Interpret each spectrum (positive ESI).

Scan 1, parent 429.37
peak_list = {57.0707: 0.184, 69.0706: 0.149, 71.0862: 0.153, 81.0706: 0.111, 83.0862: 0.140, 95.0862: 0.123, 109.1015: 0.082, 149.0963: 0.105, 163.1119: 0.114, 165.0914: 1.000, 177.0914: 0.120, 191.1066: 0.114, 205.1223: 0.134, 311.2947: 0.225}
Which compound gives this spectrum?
By mass alone: 109.1015 C8H13+, 95.0862 C7H11+, 83.0862 C6H11+, 81.0706 C6H9+, 71.0862 C5H11+, 69.0706 C5H9+, 57.0707 C4H9+. Eluted at 517 s.

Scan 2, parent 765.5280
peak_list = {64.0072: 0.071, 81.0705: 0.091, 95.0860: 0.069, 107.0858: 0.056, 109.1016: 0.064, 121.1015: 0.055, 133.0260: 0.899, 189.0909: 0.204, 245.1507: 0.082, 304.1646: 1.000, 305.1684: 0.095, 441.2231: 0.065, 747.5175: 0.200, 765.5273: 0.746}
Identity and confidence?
By mass alone: 109.1016 C8H13+, 107.0858 C8H11+, 95.0860 C7H11+, 81.0705 C6H9+. Eluted at 518 s.

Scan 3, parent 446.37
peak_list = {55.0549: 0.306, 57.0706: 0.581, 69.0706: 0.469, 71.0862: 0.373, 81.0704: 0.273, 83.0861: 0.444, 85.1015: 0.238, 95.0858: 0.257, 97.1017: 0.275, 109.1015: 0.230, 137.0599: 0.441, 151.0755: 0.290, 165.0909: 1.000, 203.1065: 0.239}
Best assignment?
By mass alone: 109.1015 C8H13+, 97.1017 C7H13+, 95.0858 C7H11+, 85.1015 C6H13+, 83.0861 C6H11+, 81.0704 C6H9+, 71.0862 C5H11+, 69.0706 C5H9+, 57.0706 C4H9+, 55.0549 C4H7+. Eluted at 518 s.

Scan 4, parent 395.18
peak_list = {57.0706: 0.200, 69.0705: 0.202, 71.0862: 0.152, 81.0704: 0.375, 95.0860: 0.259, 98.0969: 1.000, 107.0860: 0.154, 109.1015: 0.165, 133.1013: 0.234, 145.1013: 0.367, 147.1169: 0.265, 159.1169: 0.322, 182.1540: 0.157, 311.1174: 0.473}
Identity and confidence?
By mass alone: 109.1015 C8H13+, 107.0860 C8H11+, 98.0969 C6H12N+, 95.0860 C7H11+, 81.0704 C6H9+, 71.0862 C5H11+, 69.0705 C5H9+, 57.0706 C4H9+. Eluted at 519 s.

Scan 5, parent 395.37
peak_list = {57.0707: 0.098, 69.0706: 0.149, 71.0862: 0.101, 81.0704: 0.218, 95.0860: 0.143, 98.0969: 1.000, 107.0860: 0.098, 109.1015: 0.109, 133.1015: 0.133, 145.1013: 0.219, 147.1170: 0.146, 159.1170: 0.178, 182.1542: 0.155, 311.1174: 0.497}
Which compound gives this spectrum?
By mass alone: 109.1015 C8H13+, 107.0860 C8H11+, 98.0969 C6H12N+, 95.0860 C7H11+, 81.0704 C6H9+, 71.0862 C5H11+, 69.0706 C5H9+, 57.0707 C4H9+. Eluted at 519 s.

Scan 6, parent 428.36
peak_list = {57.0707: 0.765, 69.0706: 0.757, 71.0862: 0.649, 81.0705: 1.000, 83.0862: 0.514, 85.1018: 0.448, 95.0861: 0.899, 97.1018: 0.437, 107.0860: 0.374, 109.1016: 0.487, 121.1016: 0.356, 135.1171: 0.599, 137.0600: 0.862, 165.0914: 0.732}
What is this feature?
By mass alone: 109.1016 C8H13+, 107.0860 C8H11+, 97.1018 C7H13+, 95.0861 C7H11+, 85.1018 C6H13+, 83.0862 C6H11+, 81.0705 C6H9+, 71.0862 C5H11+, 69.0706 C5H9+, 57.0707 C4H9+. Eluted at 520 s.

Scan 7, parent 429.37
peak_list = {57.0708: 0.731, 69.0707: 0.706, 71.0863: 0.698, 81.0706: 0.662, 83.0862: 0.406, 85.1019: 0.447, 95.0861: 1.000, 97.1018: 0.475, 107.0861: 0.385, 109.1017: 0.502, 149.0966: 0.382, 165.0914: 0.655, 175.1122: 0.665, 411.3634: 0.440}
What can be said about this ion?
By mass alone: 149.0966 C10H13O+, 109.1017 C8H13+, 107.0861 C8H11+, 97.1018 C7H13+, 95.0861 C7H11+, 85.1019 C6H13+, 83.0862 C6H11+, 81.0706 C6H9+, 71.0863 C5H11+, 69.0707 C5H9+, 57.0708 C4H9+. Eluted at 520 s.

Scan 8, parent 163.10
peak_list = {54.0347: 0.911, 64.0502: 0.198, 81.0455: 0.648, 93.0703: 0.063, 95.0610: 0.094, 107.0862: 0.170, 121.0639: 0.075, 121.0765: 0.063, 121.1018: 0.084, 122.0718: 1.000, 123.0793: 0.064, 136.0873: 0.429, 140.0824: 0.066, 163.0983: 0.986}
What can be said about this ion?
By mass alone: 121.0765 C7H9N2+, 107.0862 C8H11+, 95.0610 C5H7N2+, 93.0703 C7H9+, 81.0455 C4H5N2+, 54.0347 C3H4N+. Eluted at 521 s.

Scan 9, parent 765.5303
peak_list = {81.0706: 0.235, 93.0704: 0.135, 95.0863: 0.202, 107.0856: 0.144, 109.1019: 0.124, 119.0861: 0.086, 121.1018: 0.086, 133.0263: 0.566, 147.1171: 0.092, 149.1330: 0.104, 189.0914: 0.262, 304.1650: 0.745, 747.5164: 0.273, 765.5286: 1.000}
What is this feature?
By mass alone: 149.1330 C11H17+, 119.0861 C9H11+, 109.1019 C8H13+, 107.0856 C8H11+, 95.0863 C7H11+, 93.0704 C7H9+, 81.0706 C6H9+. Eluted at 521 s.

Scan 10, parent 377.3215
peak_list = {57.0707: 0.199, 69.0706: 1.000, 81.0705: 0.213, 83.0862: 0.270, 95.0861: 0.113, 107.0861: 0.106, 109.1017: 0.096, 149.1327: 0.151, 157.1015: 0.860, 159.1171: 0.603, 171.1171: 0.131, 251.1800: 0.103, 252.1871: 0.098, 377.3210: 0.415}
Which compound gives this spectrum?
By mass alone: 171.1171 C13H15+, 157.1015 C12H13+, 149.1327 C11H17+, 109.1017 C8H13+, 107.0861 C8H11+, 95.0861 C7H11+, 83.0862 C6H11+, 81.0705 C6H9+, 69.0706 C5H9+, 57.0707 C4H9+. Eluted at 521 s.

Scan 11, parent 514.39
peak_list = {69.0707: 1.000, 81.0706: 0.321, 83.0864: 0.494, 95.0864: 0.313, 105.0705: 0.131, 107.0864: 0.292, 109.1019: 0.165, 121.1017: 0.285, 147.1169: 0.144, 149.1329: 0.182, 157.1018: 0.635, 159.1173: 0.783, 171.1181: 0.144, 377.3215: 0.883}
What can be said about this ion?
By mass alone: 157.1018 C12H13+, 149.1329 C11H17+, 109.1019 C8H13+, 107.0864 C8H11+, 105.0705 C8H9+, 95.0864 C7H11+, 83.0864 C6H11+, 81.0706 C6H9+, 69.0707 C5H9+. Eluted at 522 s.

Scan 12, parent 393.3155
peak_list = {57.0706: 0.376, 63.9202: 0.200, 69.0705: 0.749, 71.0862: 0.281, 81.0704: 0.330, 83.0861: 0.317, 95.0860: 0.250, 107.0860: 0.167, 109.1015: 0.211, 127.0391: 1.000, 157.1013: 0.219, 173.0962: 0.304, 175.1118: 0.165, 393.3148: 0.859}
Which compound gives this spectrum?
By mass alone: 157.1013 C12H13+, 127.0391 C6H7O3+, 109.1015 C8H13+, 107.0860 C8H11+, 95.0860 C7H11+, 83.0861 C6H11+, 81.0704 C6H9+, 71.0862 C5H11+, 69.0705 C5H9+, 57.0706 C4H9+. Eluted at 522 s.

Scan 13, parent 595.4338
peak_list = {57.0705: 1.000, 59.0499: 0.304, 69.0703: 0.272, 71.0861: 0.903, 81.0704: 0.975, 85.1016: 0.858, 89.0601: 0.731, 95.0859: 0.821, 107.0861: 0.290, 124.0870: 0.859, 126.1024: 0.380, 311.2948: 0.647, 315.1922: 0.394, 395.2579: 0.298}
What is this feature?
By mass alone: 126.1024 C6H12N3+, 124.0870 C6H10N3+, 107.0861 C8H11+, 95.0859 C7H11+, 89.0601 C4H9O2+, 85.1016 C6H13+, 81.0704 C6H9+, 71.0861 C5H11+, 69.0703 C5H9+, 59.0499 C3H7O+, 57.0705 C4H9+. Possible markers: 89.0601 (polyethylene glycol unit). Eluted at 523 s.

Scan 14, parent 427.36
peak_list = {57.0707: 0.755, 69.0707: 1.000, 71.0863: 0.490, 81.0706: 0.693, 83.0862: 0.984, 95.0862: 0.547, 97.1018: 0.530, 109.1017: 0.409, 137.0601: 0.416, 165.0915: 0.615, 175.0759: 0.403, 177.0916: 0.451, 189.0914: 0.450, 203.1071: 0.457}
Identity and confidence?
By mass alone: 109.1017 C8H13+, 97.1018 C7H13+, 95.0862 C7H11+, 83.0862 C6H11+, 81.0706 C6H9+, 71.0863 C5H11+, 69.0707 C5H9+, 57.0707 C4H9+. Eluted at 523 s.

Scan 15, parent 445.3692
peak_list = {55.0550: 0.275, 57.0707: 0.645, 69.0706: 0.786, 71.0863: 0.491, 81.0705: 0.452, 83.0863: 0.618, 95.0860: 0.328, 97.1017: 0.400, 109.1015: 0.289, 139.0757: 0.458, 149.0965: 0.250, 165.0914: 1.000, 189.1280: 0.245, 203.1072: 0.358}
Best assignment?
By mass alone: 149.0965 C10H13O+, 109.1015 C8H13+, 97.1017 C7H13+, 95.0860 C7H11+, 83.0863 C6H11+, 81.0705 C6H9+, 71.0863 C5H11+, 69.0706 C5H9+, 57.0707 C4H9+, 55.0550 C4H7+. Eluted at 524 s.

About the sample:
Source: Euphorbiaceae
Instrument: Q-Exactive Plus
Study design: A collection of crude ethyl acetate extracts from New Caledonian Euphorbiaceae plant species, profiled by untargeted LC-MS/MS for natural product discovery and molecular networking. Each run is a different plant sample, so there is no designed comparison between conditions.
Preparation in this study: Crude EtOAc extracts of plant material; Q-Exactive Plus, data-dependent MS2, positive ionisation mode.
Method: Q-Exactive Plus, ddMS2, positive mode
Setting: New Caledonia
Material: plant crude extract
Extract: ethyl acetate
Project: New Caledonian Euphorbiaceae part1
Repository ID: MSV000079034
